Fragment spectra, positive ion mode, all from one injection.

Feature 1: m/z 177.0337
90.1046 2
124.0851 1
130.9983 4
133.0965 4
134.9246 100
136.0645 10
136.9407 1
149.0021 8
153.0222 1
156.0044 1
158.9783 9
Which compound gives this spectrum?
Likely inorganic or metal-containing ion. This scan alone may not settle the call. tR 15.4 min. Collision energy 35.

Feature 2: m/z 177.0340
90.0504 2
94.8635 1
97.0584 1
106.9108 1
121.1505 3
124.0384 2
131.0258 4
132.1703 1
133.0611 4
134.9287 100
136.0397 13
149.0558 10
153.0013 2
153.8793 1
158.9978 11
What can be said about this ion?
Likely inorganic or metal-containing ion. This scan alone may not settle the call. tR 15.5 min. Collision energy 35.

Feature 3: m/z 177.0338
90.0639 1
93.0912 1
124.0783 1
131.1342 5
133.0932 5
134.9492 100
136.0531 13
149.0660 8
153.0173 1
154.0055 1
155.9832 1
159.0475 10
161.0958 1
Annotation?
Likely inorganic or metal-containing ion. This scan alone may not settle the call. tR 15.4 min. Collision energy 35.

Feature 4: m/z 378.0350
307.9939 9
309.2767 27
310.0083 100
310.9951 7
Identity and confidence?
Likely inorganic or metal-containing ion. This scan alone may not settle the call. tR 15.4 min. Collision energy 35.

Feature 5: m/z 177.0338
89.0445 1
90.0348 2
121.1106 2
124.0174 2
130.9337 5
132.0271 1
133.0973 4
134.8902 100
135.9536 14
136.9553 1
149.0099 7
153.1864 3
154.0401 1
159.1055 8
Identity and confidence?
Likely inorganic or metal-containing ion. This scan alone may not settle the call. tR 15.2 min. Collision energy 35.

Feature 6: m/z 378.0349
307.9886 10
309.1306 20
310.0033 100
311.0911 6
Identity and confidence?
Likely inorganic or metal-containing ion. This scan alone may not settle the call. tR 15.5 min. Collision energy 35.

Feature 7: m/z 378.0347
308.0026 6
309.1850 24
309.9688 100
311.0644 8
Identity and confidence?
Likely inorganic or metal-containing ion. This scan alone may not settle the call. tR 15.4 min. Collision energy 35.

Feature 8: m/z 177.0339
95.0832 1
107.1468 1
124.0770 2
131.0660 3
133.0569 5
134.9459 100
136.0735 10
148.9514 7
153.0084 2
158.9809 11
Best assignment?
Likely inorganic or metal-containing ion. This scan alone may not settle the call. tR 15.3 min. Collision energy 35.

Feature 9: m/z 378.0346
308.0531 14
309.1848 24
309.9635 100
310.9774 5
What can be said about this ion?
Likely inorganic or metal-containing ion. This scan alone may not settle the call. tR 15.4 min. Collision energy 35.

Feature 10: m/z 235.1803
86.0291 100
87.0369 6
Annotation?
Ion formula probably C14H23N2O+. Some main peaks are unassigned, so the spectrum may be mixed. tR 15.2 min. Collision energy 35.

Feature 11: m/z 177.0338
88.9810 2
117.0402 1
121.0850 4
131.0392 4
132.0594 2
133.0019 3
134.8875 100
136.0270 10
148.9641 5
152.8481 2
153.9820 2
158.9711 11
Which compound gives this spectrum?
Likely inorganic or metal-containing ion. This scan alone may not settle the call. tR 15.5 min. Collision energy 35.

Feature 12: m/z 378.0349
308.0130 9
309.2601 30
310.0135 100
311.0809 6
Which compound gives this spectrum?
Likely inorganic or metal-containing ion. This scan alone may not settle the call. tR 15.1 min. Collision energy 35.

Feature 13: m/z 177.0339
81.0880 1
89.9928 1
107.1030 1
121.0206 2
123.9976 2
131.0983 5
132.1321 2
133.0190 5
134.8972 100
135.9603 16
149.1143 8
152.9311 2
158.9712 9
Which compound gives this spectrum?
Likely inorganic or metal-containing ion. This scan alone may not settle the call. tR 15.1 min. Collision energy 35.

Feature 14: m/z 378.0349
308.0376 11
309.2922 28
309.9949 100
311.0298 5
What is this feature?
Likely inorganic or metal-containing ion. This scan alone may not settle the call. tR 15.2 min. Collision energy 35.

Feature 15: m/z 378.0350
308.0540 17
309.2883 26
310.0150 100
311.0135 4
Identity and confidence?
Likely inorganic or metal-containing ion. This scan alone may not settle the call. tR 15.3 min. Collision energy 35.

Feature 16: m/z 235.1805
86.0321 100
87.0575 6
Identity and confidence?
Ion formula probably C14H23N2O+. Some main peaks are unassigned, so the spectrum may be mixed. tR 15.3 min. Collision energy 35.

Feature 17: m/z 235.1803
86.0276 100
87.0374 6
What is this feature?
Ion formula probably C14H23N2O+. Some main peaks are unassigned, so the spectrum may be mixed. tR 15.2 min. Collision energy 35.

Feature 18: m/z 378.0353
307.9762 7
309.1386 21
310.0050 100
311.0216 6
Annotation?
Likely inorganic or metal-containing ion. This scan alone may not settle the call. tR 15.5 min. Collision energy 35.

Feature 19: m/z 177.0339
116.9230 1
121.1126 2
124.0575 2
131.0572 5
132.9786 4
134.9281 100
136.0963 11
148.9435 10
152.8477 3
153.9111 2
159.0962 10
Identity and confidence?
Likely inorganic or metal-containing ion. This scan alone may not settle the call. tR 15.2 min. Collision energy 35.

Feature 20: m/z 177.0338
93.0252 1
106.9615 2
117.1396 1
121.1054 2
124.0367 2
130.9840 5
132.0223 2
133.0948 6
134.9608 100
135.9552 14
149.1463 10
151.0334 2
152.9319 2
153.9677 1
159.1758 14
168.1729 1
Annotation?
Likely inorganic or metal-containing ion. This scan alone may not settle the call. tR 15.4 min. Collision energy 35.

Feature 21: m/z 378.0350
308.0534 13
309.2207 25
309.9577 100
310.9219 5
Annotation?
Likely inorganic or metal-containing ion. This scan alone may not settle the call. tR 15.3 min. Collision energy 35.

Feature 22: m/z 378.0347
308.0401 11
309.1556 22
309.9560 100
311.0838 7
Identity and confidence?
Likely inorganic or metal-containing ion. This scan alone may not settle the call. tR 15.2 min. Collision energy 35.

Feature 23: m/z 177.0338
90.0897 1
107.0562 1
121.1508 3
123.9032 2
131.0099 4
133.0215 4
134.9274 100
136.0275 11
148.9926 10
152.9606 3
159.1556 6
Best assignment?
Likely inorganic or metal-containing ion. This scan alone may not settle the call. tR 15.1 min. Collision energy 35.

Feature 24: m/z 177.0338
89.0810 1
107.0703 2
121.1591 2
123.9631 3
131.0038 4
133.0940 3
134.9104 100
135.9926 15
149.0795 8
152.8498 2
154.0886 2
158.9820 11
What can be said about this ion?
Likely inorganic or metal-containing ion. tR 15.2 min. Collision energy 35.

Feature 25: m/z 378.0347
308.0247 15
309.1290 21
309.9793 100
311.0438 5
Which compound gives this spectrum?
Likely inorganic or metal-containing ion. This scan alone may not settle the call. tR 15.4 min. Collision energy 35.

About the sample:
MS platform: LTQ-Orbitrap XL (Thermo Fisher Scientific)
Sample metadata: a blank or control run
Study: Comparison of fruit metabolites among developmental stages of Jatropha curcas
